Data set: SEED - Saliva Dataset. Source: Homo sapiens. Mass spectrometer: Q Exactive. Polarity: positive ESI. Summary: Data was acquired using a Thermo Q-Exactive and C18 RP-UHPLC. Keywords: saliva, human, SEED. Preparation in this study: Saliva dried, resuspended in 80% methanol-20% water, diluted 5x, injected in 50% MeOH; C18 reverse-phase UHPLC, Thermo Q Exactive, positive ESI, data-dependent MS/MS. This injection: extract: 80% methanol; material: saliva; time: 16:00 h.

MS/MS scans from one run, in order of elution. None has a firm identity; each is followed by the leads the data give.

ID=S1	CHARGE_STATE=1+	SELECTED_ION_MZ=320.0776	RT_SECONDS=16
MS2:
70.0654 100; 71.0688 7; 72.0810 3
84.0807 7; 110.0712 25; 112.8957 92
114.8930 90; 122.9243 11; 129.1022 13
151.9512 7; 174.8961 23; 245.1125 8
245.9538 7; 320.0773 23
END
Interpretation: By mass alone: 110.0712 C5H8N3+, 84.0807 C5H10N+, 70.0654 C4H8N+. No formula scored well. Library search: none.

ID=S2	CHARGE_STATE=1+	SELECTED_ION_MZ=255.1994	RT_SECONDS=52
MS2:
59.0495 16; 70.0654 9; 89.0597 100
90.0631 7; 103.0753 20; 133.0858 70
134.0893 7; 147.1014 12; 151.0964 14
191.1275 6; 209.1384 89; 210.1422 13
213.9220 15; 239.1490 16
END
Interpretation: Best ion formula, uncertain: C11H28NO5+. What was isolated is the M+1 isotope of that ion. Confidence 0.70.

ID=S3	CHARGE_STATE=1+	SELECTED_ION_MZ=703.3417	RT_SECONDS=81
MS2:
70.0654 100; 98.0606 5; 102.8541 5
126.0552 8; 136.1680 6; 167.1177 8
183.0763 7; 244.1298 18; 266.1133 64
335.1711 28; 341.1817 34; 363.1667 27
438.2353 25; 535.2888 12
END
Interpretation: By mass alone: 126.0552 C6H8NO2+, 98.0606 C5H8NO+, 70.0654 C4H8N+. No formula scored well. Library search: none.

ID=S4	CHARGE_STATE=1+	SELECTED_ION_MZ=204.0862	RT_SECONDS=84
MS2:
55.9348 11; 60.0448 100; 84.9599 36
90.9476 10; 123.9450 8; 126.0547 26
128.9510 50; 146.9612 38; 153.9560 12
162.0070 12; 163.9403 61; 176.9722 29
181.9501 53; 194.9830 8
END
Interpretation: Best ion formula, uncertain: C8H14NO5+. This spectrum alone may not be enough to confirm it. Some main peaks are unassigned, so the spectrum may be mixed.

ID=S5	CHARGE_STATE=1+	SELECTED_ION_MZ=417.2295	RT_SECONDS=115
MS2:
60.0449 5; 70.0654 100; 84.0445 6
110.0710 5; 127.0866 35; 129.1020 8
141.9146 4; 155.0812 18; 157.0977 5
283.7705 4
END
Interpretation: By mass alone: 127.0866 C6H11N2O+, 84.0445 C4H6NO+, 70.0654 C4H8N+, 60.0449 C2H6NO+. Tentative formulas, best first: C23H34N2O3P+ (82% of fragment height). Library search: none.

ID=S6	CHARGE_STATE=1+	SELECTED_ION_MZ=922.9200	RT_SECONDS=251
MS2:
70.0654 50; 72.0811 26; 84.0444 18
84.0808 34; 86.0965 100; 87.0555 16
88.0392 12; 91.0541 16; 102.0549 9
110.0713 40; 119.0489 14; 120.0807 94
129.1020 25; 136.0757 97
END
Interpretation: By mass alone: 136.0757 C8H10NO+, 120.0807 C8H10N+, 110.0713 C5H8N3+, 102.0549 C4H8NO2+, 91.0541 C7H7+, 88.0392 C3H6NO2+, 87.0555 C3H7N2O+, 86.0965 C5H12N+, 84.0808 C5H10N+, 84.0444 C4H6NO+, 72.0811 C4H10N+, 70.0654 C4H8N+. No formula scored well. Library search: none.

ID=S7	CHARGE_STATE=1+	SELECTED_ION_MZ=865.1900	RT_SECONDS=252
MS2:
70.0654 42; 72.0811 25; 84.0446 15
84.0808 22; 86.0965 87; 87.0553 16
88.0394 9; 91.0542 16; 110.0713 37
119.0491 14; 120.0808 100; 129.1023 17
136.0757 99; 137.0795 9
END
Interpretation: By mass alone: 136.0757 C8H10NO+, 129.1023 C6H13N2O+, 120.0808 C8H10N+, 110.0713 C5H8N3+, 91.0542 C7H7+, 88.0394 C3H6NO2+, 87.0553 C3H7N2O+, 86.0965 C5H12N+, 84.0808 C5H10N+, 84.0446 C4H6NO+, 72.0811 C4H10N+, 70.0654 C4H8N+. No formula scored well. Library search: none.

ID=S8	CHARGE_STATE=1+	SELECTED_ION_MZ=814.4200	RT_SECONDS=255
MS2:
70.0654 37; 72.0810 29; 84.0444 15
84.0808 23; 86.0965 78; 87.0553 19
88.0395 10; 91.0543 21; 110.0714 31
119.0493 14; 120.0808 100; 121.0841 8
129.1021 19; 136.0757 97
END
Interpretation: By mass alone: 136.0757 C8H10NO+, 129.1021 C6H13N2O+, 120.0808 C8H10N+, 110.0714 C5H8N3+, 91.0543 C7H7+, 88.0395 C3H6NO2+, 87.0553 C3H7N2O+, 86.0965 C5H12N+, 84.0808 C5H10N+, 84.0444 C4H6NO+, 72.0810 C4H10N+, 70.0654 C4H8N+. No formula scored well. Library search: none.

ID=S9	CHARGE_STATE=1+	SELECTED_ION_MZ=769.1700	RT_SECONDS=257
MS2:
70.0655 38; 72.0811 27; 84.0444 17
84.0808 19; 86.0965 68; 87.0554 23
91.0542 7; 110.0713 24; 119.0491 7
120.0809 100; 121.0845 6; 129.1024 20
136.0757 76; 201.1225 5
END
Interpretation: By mass alone: 136.0757 C8H10NO+, 129.1024 C6H13N2O+, 120.0809 C8H10N+, 110.0713 C5H8N3+, 91.0542 C7H7+, 87.0554 C3H7N2O+, 86.0965 C5H12N+, 84.0808 C5H10N+, 84.0444 C4H6NO+, 72.0811 C4H10N+, 70.0655 C4H8N+. No formula scored well. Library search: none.

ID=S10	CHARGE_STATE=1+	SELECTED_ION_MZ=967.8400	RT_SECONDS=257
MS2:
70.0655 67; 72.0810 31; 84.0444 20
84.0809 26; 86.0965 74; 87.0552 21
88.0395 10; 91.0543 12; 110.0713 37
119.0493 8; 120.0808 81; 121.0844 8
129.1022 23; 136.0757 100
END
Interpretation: By mass alone: 136.0757 C8H10NO+, 129.1022 C6H13N2O+, 120.0808 C8H10N+, 110.0713 C5H8N3+, 91.0543 C7H7+, 88.0395 C3H6NO2+, 87.0552 C3H7N2O+, 86.0965 C5H12N+, 84.0809 C5H10N+, 84.0444 C4H6NO+, 72.0810 C4H10N+, 70.0655 C4H8N+. No formula scored well. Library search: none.

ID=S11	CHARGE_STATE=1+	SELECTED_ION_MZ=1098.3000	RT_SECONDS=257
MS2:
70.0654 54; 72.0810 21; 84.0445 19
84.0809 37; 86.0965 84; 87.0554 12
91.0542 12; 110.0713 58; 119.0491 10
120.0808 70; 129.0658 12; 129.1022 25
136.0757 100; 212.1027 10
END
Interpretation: By mass alone: 136.0757 C8H10NO+, 129.1022 C6H13N2O+, 129.0658 C5H9N2O2+, 120.0808 C8H10N+, 110.0713 C5H8N3+, 91.0542 C7H7+, 87.0554 C3H7N2O+, 86.0965 C5H12N+, 84.0809 C5H10N+, 84.0445 C4H6NO+, 72.0810 C4H10N+, 70.0654 C4H8N+. No formula scored well. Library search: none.

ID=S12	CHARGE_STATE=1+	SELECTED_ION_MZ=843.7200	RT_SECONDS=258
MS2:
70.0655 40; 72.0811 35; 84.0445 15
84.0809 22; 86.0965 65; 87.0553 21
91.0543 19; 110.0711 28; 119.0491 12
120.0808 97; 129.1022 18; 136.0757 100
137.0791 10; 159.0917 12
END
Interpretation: By mass alone: 159.0917 C10H11N2+, 136.0757 C8H10NO+, 129.1022 C6H13N2O+, 120.0808 C8H10N+, 110.0711 C5H8N3+, 91.0543 C7H7+, 87.0553 C3H7N2O+, 86.0965 C5H12N+, 84.0809 C5H10N+, 84.0445 C4H6NO+, 72.0811 C4H10N+, 70.0655 C4H8N+. No formula scored well. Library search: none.

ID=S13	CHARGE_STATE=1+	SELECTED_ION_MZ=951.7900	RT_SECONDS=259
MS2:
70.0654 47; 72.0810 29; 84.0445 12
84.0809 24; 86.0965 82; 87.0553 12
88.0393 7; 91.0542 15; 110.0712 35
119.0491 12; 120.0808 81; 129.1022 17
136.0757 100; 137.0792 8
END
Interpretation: By mass alone: 136.0757 C8H10NO+, 129.1022 C6H13N2O+, 120.0808 C8H10N+, 110.0712 C5H8N3+, 91.0542 C7H7+, 88.0393 C3H6NO2+, 87.0553 C3H7N2O+, 86.0965 C5H12N+, 84.0809 C5H10N+, 84.0445 C4H6NO+, 72.0810 C4H10N+, 70.0654 C4H8N+. No formula scored well. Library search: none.

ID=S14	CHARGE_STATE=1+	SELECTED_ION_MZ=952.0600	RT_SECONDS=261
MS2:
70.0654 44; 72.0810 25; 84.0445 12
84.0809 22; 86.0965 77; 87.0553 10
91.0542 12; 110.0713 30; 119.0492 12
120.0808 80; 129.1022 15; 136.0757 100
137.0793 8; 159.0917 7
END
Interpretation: By mass alone: 159.0917 C10H11N2+, 136.0757 C8H10NO+, 129.1022 C6H13N2O+, 120.0808 C8H10N+, 110.0713 C5H8N3+, 91.0542 C7H7+, 87.0553 C3H7N2O+, 86.0965 C5H12N+, 84.0809 C5H10N+, 84.0445 C4H6NO+, 72.0810 C4H10N+, 70.0654 C4H8N+. No formula scored well. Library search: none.

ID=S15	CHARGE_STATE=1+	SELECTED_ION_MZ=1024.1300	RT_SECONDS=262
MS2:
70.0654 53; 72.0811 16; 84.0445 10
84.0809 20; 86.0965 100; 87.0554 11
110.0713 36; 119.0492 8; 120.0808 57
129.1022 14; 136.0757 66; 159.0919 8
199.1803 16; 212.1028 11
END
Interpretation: By mass alone: 159.0919 C10H11N2+, 136.0757 C8H10NO+, 129.1022 C6H13N2O+, 120.0808 C8H10N+, 110.0713 C5H8N3+, 87.0554 C3H7N2O+, 86.0965 C5H12N+, 84.0809 C5H10N+, 84.0445 C4H6NO+, 72.0811 C4H10N+, 70.0654 C4H8N+. No formula scored well. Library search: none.
